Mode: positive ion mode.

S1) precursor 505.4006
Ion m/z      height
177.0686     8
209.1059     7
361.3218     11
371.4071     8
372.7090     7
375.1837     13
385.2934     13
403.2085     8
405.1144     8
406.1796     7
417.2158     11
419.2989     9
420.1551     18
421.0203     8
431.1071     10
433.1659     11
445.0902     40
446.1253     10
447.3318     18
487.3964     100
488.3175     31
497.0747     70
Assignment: Best ion formula, uncertain: C30H53N2O4+. This scan alone may not settle the call. Eluted at 16.2 min.

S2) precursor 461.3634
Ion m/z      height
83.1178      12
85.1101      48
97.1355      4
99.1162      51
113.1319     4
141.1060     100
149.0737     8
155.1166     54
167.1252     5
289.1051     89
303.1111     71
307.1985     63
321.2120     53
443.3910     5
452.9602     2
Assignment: Best ion formula, uncertain: C29H49O4+. This scan alone may not settle the call. Some main peaks are unassigned, so the spectrum may be mixed. Eluted at 15.9 min.

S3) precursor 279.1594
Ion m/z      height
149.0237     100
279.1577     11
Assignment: C16H23O4+; most likely C16H22O4 as [M+H]+. No structure assigned. (p = 0.85). Eluted at 16.1 min.
Candidates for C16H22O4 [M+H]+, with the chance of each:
- Dibutyl phthalate, CCCCOC(=O)c1ccccc1C(=O)OCCCC: 0.13
- Diisobutyl phthalate, CC(C)COC(=O)c1ccccc1C(=O)OCC(C)C: 0.09
- Octyl hydrogen phthalate, CCCCCCCCOC(=O)c1ccccc1C(=O)O: 0.08
- something else: 0.70

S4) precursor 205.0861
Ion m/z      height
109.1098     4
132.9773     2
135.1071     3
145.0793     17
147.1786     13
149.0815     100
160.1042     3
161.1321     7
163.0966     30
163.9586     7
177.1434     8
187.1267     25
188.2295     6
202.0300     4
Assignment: Composition C12H13O3+; not identified further. This scan alone may not settle the call. Some main peaks are unassigned, so the spectrum may be mixed. Eluted at 15.9 min.

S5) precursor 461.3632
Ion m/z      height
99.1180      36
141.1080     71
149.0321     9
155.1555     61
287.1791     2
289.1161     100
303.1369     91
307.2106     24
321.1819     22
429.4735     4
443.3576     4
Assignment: Composition C29H49O4+; not identified further. This scan alone may not settle the call. Some main peaks are unassigned, so the spectrum may be mixed. Eluted at 16.7 min.

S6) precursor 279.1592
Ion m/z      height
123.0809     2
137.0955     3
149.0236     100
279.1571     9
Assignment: Tentatively Dibutyl phthalate, CCCCOC(=O)c1ccccc1C(=O)OCCCC or a related isomer (C16H22O4, [M+H]+). (p = 0.52). Eluted at 16.6 min.
Candidates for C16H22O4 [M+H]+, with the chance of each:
- Dibutyl phthalate, CCCCOC(=O)c1ccccc1C(=O)OCCCC: 0.34
- Octyl hydrogen phthalate, CCCCCCCCOC(=O)c1ccccc1C(=O)O: 0.06
- Diisobutyl phthalate, CC(C)COC(=O)c1ccccc1C(=O)OCC(C)C: 0.04
- something else: 0.56

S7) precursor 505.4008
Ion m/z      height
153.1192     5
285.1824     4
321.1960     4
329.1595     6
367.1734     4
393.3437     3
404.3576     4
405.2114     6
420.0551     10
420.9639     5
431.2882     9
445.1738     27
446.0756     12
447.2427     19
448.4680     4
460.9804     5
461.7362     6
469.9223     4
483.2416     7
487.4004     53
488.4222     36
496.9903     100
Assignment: Best ion formula, uncertain: C30H53N2O4+. This scan alone may not settle the call. Some main peaks are unassigned, so the spectrum may be mixed. Eluted at 16.7 min.

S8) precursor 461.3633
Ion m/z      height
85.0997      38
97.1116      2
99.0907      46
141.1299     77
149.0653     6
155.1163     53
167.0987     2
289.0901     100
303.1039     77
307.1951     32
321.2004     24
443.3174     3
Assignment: Composition C29H49O4+; not identified further. This scan alone may not settle the call. Some main peaks are unassigned, so the spectrum may be mixed. Eluted at 16.2 min.

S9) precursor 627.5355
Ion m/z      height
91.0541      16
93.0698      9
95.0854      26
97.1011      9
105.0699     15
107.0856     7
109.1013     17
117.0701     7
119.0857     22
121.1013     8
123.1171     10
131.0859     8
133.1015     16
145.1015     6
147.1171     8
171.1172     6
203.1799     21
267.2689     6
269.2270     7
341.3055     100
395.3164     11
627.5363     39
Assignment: Peaks explained: 341.3055 C21H41O3+, 203.1799 C15H23+, 119.0857 C9H11+, 95.0854 C7H11+. Best ion formula, uncertain: C41H71O4+. Eluted at 16.8 min.

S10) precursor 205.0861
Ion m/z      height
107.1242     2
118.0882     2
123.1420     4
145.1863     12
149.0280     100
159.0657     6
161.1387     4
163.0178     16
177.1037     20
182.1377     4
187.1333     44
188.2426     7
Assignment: Composition C12H13O3+; not identified further. This scan alone may not settle the call. Some main peaks are unassigned, so the spectrum may be mixed. Eluted at 16.8 min.

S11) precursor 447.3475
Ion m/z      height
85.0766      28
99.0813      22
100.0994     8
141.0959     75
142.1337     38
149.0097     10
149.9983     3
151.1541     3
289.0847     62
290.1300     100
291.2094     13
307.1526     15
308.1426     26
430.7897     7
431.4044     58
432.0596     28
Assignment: Best ion formula, uncertain: C28H47O4+. This scan alone may not settle the call. Some main peaks are unassigned, so the spectrum may be mixed. Eluted at 16.2 min.

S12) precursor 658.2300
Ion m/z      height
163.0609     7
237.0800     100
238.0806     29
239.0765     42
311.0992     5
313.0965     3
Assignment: Formula candidates: C34H38ClN3NaO7+ (100% of fragment height). Eluted at 16.6 min.

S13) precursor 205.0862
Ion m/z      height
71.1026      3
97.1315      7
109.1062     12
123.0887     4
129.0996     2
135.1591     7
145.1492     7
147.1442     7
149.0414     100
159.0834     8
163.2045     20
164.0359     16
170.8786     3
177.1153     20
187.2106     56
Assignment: Best ion formula, uncertain: C12H13O3+. This scan alone may not settle the call. Some main peaks are unassigned, so the spectrum may be mixed. Eluted at 16.1 min.

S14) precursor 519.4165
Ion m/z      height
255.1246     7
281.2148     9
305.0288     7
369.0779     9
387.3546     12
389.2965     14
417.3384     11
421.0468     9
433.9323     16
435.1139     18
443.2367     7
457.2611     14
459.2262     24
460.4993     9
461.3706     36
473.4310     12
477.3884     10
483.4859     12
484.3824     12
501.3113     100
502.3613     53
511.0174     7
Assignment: Best ion formula, uncertain: C31H55N2O4+. This scan alone may not settle the call. Eluted at 15.9 min.

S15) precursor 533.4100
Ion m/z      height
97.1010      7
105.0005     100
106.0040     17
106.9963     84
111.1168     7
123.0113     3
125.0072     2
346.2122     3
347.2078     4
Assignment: Fragments with one fitting formula: 111.1168 C8H15+, 97.1010 C7H13+. Eluted at 16.5 min.

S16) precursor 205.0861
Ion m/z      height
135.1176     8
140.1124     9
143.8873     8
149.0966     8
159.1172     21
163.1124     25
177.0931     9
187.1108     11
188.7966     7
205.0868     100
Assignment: Best ion formula, uncertain: C12H13O3+. This scan alone may not settle the call. Eluted at 16.8 min.

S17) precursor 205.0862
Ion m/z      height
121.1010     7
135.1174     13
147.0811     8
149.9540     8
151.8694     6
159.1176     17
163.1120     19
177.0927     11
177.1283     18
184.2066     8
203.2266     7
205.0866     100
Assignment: Best ion formula, uncertain: C12H13O3+. This scan alone may not settle the call. Eluted at 16.1 min.

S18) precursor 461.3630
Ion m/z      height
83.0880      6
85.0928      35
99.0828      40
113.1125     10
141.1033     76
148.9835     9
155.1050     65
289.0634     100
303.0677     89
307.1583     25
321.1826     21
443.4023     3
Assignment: Composition C29H49O4+; not identified further. This scan alone may not settle the call. Some main peaks are unassigned, so the spectrum may be mixed. Eluted at 16.6 min.

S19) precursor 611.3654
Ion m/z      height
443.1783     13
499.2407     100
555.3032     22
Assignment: Mass differences fit C4H8 to 555.3032. Peaks explained: 555.3032 C36H44O3P+, 499.2407 C32H36O3P+, 443.1783 C28H28O3P+. Best ion formula, uncertain: C40H52O3P+. Likely class: Benzene and substituted derivatives. (p = 0.66). Eluted at 16.4 min.
Candidates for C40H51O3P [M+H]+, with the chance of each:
- CC(C)(C)c1ccc(OP(Oc2ccc(-c3ccccc3)cc2)Oc2ccc(C(C)(C)C)cc2C(C)(C)C)c(C(C)(C)C)c1 (in silico): 0.10
- something else: 0.90

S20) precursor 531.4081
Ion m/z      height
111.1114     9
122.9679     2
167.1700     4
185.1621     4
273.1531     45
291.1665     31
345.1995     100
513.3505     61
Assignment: Best ion formula, uncertain: C30H59O5S+. This scan alone may not settle the call. Some main peaks are unassigned, so the spectrum may be mixed. Eluted at 16.6 min.

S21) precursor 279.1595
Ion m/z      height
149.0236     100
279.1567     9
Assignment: Tentatively Dibutyl phthalate, CCCCOC(=O)c1ccccc1C(=O)OCCCC or a related isomer (C16H22O4, [M+H]+). Likely class: Benzene and substituted derivatives. (p = 0.52). Eluted at 16.2 min.
Candidates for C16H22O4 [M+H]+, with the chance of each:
- Dibutyl phthalate, CCCCOC(=O)c1ccccc1C(=O)OCCCC: 0.34
- Octyl hydrogen phthalate, CCCCCCCCOC(=O)c1ccccc1C(=O)O: 0.06
- Diisobutyl phthalate, CC(C)COC(=O)c1ccccc1C(=O)OCC(C)C: 0.05
- something else: 0.55

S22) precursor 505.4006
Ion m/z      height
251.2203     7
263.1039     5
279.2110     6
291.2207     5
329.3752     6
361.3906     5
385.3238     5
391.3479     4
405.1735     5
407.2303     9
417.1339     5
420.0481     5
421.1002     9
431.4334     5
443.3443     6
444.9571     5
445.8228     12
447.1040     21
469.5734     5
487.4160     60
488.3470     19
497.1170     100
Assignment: Best ion formula, uncertain: C30H53N2O4+. This scan alone may not settle the call. Some main peaks are unassigned, so the spectrum may be mixed. Eluted at 16.0 min.

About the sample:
Acquired on: LTQ Velos ETD
This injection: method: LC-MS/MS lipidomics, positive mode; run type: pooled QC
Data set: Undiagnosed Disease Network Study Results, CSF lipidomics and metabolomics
